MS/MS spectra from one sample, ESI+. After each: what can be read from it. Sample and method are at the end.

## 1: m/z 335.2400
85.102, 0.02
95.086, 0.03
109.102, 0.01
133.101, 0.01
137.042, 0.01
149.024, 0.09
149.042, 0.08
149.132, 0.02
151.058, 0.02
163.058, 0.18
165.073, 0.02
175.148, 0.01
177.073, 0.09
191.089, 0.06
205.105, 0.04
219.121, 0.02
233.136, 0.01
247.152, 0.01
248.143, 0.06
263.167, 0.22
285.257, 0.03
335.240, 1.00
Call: Small ions: 149.132 C11H17+, 109.102 C8H13+, 95.086 C7H11+, 85.102 C6H13+. Observed at 670 s.

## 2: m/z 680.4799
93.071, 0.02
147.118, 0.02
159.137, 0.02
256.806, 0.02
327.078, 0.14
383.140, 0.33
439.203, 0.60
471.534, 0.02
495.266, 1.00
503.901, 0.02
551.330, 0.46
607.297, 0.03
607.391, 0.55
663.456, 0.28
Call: [M+NH4]+ of C42H63O4P, probably Tris(2,4-di-tert-butylphenyl)phosphate, CC(C)(C)c1ccc(OP(=O)(Oc2ccc(C(C)(C)C)cc2C(C)(C)C)Oc2ccc(C(C)(C)C)cc2C(C)(C)C)c(C(C)(C)C)c1. Likely class: Organic phosphoric acids and derivatives. Confidence 0.84. Observed at 669 s.
Structure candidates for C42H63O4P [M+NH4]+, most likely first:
  Tris(2,4-di-tert-butylphenyl)phosphate, CC(C)(C)c1ccc(OP(=O)(Oc2ccc(C(C)(C)C)cc2C(C)(C)C)Oc2ccc(C(C)(C)C)cc2C(C)(C)C)c(C(C)(C)C)c1, p=84%
  not listed, p=16%
Fragment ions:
  663.456 C42H64O4P+
  607.391 C38H56O4P+
  551.330 C34H48O4P+
  495.266 C30H40O4P+
  439.203 C26H32O4P+
  327.078 C18H16O4P+

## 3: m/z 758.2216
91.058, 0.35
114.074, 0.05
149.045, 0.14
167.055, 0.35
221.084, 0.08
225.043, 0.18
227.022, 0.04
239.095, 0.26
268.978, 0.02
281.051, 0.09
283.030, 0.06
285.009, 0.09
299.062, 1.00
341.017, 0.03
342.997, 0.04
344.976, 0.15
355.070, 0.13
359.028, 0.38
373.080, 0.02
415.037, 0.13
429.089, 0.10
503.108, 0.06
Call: Likely siloxane background ion. Confidence 0.95. Observed at 674 s.

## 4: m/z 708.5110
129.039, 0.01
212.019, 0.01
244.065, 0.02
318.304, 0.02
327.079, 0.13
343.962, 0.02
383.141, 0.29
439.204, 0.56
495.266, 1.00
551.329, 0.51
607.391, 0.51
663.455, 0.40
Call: Precursor loses C2H7N to 663.455. Formula candidates: C44H71NO4P+ (93% of fragment height). Observed at 667 s.

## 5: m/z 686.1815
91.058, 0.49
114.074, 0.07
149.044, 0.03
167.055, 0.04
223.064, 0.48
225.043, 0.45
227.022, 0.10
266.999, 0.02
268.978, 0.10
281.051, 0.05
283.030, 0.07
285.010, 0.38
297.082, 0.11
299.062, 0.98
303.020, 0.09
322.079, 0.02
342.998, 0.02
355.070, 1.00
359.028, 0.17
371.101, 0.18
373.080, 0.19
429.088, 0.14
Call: Likely siloxane background ion. Confidence 0.95. Observed at 672 s.

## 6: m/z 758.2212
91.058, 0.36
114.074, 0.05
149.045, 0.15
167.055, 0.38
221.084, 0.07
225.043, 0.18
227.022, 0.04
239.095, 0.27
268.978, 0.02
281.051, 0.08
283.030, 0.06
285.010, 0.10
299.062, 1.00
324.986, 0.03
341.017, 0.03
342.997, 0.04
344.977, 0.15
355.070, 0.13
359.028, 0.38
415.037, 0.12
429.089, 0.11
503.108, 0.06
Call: Likely siloxane background ion. Confidence 0.95. Observed at 667 s.

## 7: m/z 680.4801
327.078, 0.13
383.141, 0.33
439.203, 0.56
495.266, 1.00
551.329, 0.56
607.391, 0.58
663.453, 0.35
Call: [M+NH4]+ of C42H63O4P, probably Tris(2,4-di-tert-butylphenyl)phosphate, CC(C)(C)c1ccc(OP(=O)(Oc2ccc(C(C)(C)C)cc2C(C)(C)C)Oc2ccc(C(C)(C)C)cc2C(C)(C)C)c(C(C)(C)C)c1. Likely class: Organic phosphoric acids and derivatives. Confidence 0.84. Observed at 663 s.
Structure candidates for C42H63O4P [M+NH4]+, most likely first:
  Tris(2,4-di-tert-butylphenyl)phosphate, CC(C)(C)c1ccc(OP(=O)(Oc2ccc(C(C)(C)C)cc2C(C)(C)C)Oc2ccc(C(C)(C)C)cc2C(C)(C)C)c(C(C)(C)C)c1, p=84%
  not listed, p=16%
Fragment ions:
  663.453 C42H64O4P+
  607.391 C38H56O4P+
  551.329 C34H48O4P+
  495.266 C30H40O4P+
  439.203 C26H32O4P+
  383.141 C22H24O4P+
  327.078 C18H16O4P+

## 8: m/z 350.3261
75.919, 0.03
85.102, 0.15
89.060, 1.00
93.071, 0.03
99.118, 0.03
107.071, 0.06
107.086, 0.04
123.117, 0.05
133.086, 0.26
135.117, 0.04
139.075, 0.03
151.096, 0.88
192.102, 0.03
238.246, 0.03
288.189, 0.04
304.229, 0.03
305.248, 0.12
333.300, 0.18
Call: Tentatively 2-[2-(2-tridecoxyethoxy)ethoxy]ethanol, CCCCCCCCCCCCCOCCOCCOCCO or a related isomer (C19H40O4, [M+NH4]+). Likely class: Organooxygen compounds. Confidence 0.55. Observed at 669 s.
Structure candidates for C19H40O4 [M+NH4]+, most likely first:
  2-[2-(2-tridecoxyethoxy)ethoxy]ethanol, CCCCCCCCCCCCCOCCOCCOCCO, p=55%
  not listed, p=45%
Fragment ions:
  333.300 C19H41O4+
  151.096 C6H15O4+
  135.117 C10H15+
  123.117 C9H15+
  107.071 C4H11O3+
  85.102 C6H13+

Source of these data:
Source given for the study: environmental samples
Acquired on: Q Exactive
Study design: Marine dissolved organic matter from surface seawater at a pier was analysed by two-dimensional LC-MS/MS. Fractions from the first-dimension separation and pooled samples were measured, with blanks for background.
Run details: setting: surface seawater, pier; method: acidic mobile phase; material: seawater dissolved organic matter
Study: 2D-DOM I
Tags: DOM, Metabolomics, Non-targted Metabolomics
